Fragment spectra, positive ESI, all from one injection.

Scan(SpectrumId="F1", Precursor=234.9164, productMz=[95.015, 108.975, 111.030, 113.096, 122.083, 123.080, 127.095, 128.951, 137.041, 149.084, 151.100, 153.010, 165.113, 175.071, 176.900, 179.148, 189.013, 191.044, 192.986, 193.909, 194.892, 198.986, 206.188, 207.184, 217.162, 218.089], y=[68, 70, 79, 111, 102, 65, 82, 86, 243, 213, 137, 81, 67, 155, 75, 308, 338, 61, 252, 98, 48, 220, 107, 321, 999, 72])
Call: No confident match or formula. Observed at 45 s.

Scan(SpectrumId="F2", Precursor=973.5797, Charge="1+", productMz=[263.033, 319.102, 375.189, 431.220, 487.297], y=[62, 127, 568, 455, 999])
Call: Best ion formula, uncertain: C58H87O8P2+. This scan alone may not settle the call. Observed at 171 s.
Peak assignments: 431.220 = C28H31O4+

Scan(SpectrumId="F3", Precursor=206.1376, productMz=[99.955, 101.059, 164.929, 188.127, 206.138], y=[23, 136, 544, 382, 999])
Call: Ion C9H20NO4+, likely [M+H]+ of C9H19NO4; structure open. Observed at 211 s.

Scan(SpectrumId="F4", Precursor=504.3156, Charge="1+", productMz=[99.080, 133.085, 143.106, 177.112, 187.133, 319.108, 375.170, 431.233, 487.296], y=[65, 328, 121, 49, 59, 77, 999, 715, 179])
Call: Small ions: 143.106 C8H15O2+, 133.085 C6H13O3+, 99.080 C6H11O+. Possible markers: 133.085 (polyethylene glycol unit). Observed at 240 s.

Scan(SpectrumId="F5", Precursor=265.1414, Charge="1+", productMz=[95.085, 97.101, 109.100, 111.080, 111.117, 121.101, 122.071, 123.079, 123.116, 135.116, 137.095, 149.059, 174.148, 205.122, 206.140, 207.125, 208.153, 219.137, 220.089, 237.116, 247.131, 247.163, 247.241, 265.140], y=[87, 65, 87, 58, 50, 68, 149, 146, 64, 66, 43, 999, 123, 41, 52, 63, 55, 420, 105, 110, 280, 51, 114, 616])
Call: Precursor loses H2O to 247.131, CH2O2 to 219.137. Small ions: 174.148 C9H20NO2+, 135.116 C10H15+, 123.116 C9H15+, 122.071 C6H8N3+, 121.101 C9H13+, 111.117 C8H15+, 111.080 C7H11O+, 109.100 C8H13+, 97.101 C7H13+, 95.085 C7H11+. Observed at 244 s.

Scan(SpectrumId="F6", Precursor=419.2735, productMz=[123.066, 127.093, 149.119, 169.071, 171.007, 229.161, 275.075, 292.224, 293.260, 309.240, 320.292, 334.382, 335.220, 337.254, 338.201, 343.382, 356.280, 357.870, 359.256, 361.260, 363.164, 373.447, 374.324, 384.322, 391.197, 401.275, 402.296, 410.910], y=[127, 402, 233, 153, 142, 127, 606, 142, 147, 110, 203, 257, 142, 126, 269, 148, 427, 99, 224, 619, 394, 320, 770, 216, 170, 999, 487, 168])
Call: Small ions: 169.071 C6H9N4O2+, 123.066 C5H7N4+. Observed at 290 s.

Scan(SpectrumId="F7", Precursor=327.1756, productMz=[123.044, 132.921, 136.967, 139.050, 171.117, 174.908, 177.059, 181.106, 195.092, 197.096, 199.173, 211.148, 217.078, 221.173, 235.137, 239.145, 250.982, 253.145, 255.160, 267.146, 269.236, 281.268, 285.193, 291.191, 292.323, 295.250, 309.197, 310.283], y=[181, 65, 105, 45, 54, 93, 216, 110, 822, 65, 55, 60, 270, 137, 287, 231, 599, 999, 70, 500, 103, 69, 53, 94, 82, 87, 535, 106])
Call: Small ions: 171.117 C13H15+, 123.044 C7H7O2+. Observed at 315 s.

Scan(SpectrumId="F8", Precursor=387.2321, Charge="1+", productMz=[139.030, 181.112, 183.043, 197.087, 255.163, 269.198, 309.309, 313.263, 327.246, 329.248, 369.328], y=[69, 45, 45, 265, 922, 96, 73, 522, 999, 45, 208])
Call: Best ion formula, uncertain: C18H36NaO7+. This scan alone may not settle the call. Some main peaks are unassigned, so the spectrum may be mixed. Observed at 324 s.

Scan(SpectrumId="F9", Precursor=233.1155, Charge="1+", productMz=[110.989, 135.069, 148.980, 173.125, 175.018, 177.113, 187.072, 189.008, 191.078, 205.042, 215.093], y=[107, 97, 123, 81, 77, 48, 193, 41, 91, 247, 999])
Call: Ion formula C14H17O3+; adduct and structure open. This scan alone may not settle the call. Some main peaks are unassigned, so the spectrum may be mixed. Observed at 411 s.

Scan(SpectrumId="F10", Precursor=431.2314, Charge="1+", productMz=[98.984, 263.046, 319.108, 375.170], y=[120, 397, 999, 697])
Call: Precursor loses C4H8 to 375.170. Formula candidates: C25H36O4P+ (96% of fragment height). Observed at 482 s.

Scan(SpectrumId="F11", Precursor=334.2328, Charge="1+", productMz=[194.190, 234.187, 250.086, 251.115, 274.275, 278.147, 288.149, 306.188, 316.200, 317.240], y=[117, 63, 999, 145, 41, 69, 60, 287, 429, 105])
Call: Ion formula C18H33NNaO3+; adduct and structure open. This ion alone may not settle the call. Some main peaks are unassigned, so the spectrum may be mixed. Observed at 517 s.

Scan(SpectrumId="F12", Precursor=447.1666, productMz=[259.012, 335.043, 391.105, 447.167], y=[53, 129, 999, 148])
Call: Precursor loses C4H8 to 391.105. Formula candidates: C20H33O7P2+ (100% of fragment height). Observed at 580 s.

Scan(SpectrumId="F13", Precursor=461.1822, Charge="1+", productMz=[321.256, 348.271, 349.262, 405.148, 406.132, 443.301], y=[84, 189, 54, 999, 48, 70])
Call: Formula candidates: C30H25N2O3+ (29% of fragment height). Observed at 640 s.

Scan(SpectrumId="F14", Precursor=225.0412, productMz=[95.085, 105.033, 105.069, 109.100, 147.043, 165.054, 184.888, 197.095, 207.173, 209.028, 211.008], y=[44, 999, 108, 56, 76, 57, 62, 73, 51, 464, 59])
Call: Small ions: 105.069 C8H9+. Observed at 682 s.

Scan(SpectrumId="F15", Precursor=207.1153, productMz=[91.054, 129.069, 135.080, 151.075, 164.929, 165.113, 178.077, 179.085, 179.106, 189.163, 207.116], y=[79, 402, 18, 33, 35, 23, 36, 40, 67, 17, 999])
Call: Best ion formula, uncertain: C16H15+. This spectrum alone may not be enough to confirm it. Observed at 700 s.
Peak assignments: 207.116 = precursor; 179.085 = C14H11+ loss of C2H4; 129.069 = C10H9+ loss of C6H6; 91.054 = C7H7+ loss of C9H8

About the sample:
Source: Homo sapiens
MS platform: LTQ Orbitrap Velos
Study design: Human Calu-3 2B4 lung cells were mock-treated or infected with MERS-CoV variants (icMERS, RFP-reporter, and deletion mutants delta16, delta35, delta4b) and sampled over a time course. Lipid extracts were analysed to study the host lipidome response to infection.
Method: lipidomics, positive mode
Time: 18 hours
Treatment: MERS-CoV expressing RFP infection
Material: Calu-3 2B4 cells
Title: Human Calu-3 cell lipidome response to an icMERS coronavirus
